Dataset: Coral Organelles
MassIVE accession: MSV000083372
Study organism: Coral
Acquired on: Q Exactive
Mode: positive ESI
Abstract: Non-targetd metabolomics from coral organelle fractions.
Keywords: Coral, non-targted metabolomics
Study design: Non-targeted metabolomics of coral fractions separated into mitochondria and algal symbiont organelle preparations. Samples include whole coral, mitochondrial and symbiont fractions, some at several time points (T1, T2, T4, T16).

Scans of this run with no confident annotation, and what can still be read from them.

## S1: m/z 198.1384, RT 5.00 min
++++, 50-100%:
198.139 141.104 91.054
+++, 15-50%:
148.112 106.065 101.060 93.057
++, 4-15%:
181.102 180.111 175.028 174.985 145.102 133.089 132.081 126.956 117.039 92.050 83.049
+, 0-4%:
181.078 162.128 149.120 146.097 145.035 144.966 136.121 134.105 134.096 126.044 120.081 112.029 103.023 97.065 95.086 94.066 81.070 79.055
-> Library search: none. No confident formula.

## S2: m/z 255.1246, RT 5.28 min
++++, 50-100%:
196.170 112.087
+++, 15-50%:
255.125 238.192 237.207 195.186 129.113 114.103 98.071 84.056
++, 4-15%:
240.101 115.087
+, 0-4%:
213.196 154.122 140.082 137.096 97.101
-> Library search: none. No confident formula. Low-mass fragments fit 129.113 C5H13N4+, 115.087 C5H11N2O+, 114.103 C5H12N3+, 84.056 C3H6N3+.

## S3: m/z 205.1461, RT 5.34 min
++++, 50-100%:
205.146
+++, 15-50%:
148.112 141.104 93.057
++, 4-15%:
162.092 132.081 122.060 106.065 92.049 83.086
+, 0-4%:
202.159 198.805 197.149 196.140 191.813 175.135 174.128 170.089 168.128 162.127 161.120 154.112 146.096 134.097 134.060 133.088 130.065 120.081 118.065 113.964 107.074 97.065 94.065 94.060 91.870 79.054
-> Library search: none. No confident formula. Low-mass fragments fit 148.112 C10H14N+, 146.096 C10H12N+, 134.097 C9H12N+, 132.081 C9H10N+, 120.081 C8H10N+, 106.065 C7H8N+, 92.049 C6H6N+, 83.086 C6H11+.
